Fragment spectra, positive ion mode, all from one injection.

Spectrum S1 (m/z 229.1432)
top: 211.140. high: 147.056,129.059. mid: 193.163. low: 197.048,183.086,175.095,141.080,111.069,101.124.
Tentative composition C12H21O4+. This scan alone may not settle the call. Much of the strong signal is not assigned to this ion. Observed at 7.9 min.

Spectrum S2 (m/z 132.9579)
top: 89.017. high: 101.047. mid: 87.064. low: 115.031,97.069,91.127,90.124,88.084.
Likely inorganic or metal-containing ion. This scan alone may not settle the call. Estimated probability 0.66. Observed at 7.9 min.

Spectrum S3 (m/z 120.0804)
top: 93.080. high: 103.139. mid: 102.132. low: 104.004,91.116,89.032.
Tentative composition C8H10N+. This scan alone may not settle the call. Much of the strong signal is not assigned to this ion. Observed at 7.9 min.

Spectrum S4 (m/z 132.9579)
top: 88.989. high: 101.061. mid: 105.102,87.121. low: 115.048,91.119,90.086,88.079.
Likely inorganic or metal-containing ion. This scan alone may not settle the call. Estimated probability 0.67. Observed at 8.0 min.

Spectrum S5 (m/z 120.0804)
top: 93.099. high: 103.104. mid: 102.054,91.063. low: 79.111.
Tentative composition C8H10N+. This scan alone may not settle the call. Much of the strong signal is not assigned to this ion. Observed at 8.0 min.

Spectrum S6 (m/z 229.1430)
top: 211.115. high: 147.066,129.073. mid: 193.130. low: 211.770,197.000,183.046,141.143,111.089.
The ion is C12H21O4+. This scan alone may not settle the call. Much of the strong signal is not assigned to this ion. Observed at 8.0 min.

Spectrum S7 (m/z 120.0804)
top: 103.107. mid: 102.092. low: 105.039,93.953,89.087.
Tentative composition C8H10N+. This scan alone may not settle the call. Much of the strong signal is not assigned to this ion. Observed at 8.0 min.

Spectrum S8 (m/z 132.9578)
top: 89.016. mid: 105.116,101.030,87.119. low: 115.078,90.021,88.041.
Likely inorganic or metal-containing ion. This scan alone may not settle the call. Estimated probability 0.69. Observed at 8.0 min.

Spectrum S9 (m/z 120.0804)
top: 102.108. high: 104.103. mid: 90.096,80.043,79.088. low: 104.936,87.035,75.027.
Tentative composition C8H10N+. This scan alone may not settle the call. Much of the strong signal is not assigned to this ion. Observed at 8.0 min.

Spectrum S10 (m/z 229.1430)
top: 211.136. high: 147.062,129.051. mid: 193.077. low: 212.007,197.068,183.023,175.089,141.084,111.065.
Tentative composition C12H21O4+. This scan alone may not settle the call. Much of the strong signal is not assigned to this ion. Observed at 8.0 min.

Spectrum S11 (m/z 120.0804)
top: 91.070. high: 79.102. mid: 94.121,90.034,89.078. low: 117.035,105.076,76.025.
Tentative composition C8H10N+. This scan alone may not settle the call. Much of the strong signal is not assigned to this ion. Observed at 8.0 min.

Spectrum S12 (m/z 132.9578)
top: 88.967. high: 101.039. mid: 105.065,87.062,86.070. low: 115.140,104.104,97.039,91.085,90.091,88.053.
Likely inorganic or metal-containing ion. This scan alone may not settle the call. Estimated probability 0.68. Observed at 8.0 min.

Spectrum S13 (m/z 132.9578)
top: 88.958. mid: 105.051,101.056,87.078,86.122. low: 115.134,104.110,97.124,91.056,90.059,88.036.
Likely inorganic or metal-containing ion. This scan alone may not settle the call. Estimated probability 0.75. Observed at 8.0 min.

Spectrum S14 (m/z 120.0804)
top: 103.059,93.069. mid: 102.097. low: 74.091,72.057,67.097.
The ion is C8H10N+. Much of the strong signal is not assigned to this ion. Observed at 8.1 min.

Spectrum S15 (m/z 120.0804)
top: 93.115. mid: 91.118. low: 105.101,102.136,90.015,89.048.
Tentative composition C8H10N+. This scan alone may not settle the call. Much of the strong signal is not assigned to this ion. Observed at 8.1 min.

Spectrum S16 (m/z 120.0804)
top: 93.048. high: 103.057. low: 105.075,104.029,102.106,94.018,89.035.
Tentative composition C8H10N+. This scan alone may not settle the call. Much of the strong signal is not assigned to this ion. Observed at 8.2 min.

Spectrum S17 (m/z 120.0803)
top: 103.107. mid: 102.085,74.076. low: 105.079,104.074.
Tentative composition C8H10N+. This scan alone may not settle the call. Much of the strong signal is not assigned to this ion. Observed at 8.2 min.

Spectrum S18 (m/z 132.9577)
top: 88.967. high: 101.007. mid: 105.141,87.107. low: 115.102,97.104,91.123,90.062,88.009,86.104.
Likely inorganic or metal-containing ion. This scan alone may not settle the call. Estimated probability 0.67. Observed at 8.2 min.

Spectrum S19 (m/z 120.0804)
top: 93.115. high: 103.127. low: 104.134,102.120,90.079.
Tentative composition C8H10N+. This scan alone may not settle the call. Much of the strong signal is not assigned to this ion. Observed at 8.3 min.

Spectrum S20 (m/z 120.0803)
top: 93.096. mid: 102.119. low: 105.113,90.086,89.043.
Tentative composition C8H10N+. This scan alone may not settle the call. Much of the strong signal is not assigned to this ion. Observed at 8.3 min.

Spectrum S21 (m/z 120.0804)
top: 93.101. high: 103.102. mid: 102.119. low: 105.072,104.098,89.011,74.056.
Tentative composition C8H10N+. This scan alone may not settle the call. Much of the strong signal is not assigned to this ion. Observed at 8.3 min.

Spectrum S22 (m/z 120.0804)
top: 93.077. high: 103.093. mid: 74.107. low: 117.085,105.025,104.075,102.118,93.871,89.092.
Tentative composition C8H10N+. This scan alone may not settle the call. Much of the strong signal is not assigned to this ion. Observed at 8.3 min.

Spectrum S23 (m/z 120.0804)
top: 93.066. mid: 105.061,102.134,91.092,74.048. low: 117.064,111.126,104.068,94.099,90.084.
Tentative composition C8H10N+. This scan alone may not settle the call. Much of the strong signal is not assigned to this ion. Observed at 8.3 min.

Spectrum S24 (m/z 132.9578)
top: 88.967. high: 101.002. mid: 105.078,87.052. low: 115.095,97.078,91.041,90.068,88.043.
Likely inorganic or metal-containing ion. This scan alone may not settle the call. Estimated probability 0.71. Observed at 8.3 min.

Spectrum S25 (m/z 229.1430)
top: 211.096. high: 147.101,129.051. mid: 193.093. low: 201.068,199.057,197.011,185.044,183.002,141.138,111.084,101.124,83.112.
Tentative composition C12H21O4+. This scan alone may not settle the call. Much of the strong signal is not assigned to this ion. Observed at 8.3 min.

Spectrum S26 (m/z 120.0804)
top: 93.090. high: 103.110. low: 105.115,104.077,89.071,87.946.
Tentative composition C8H10N+. This scan alone may not settle the call. Much of the strong signal is not assigned to this ion. Observed at 8.3 min.

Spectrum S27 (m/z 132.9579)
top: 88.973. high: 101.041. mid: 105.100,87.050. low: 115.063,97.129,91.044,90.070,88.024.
Likely inorganic or metal-containing ion. This scan alone may not settle the call. Estimated probability 0.69. Observed at 8.3 min.

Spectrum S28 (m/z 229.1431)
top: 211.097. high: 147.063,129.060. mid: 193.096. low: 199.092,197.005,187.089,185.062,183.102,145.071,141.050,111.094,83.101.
The ion is C12H21O4+. This scan alone may not settle the call. Much of the strong signal is not assigned to this ion. Observed at 8.3 min.

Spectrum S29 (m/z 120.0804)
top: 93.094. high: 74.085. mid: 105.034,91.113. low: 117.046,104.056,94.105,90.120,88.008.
Tentative composition C8H10N+. This scan alone may not settle the call. Much of the strong signal is not assigned to this ion. Observed at 8.3 min.

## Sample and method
Species: Homo sapiens
Mass spectrometer: LTQ Orbitrap Velos (Thermo Scientific)
Material: maternal plasma
Title: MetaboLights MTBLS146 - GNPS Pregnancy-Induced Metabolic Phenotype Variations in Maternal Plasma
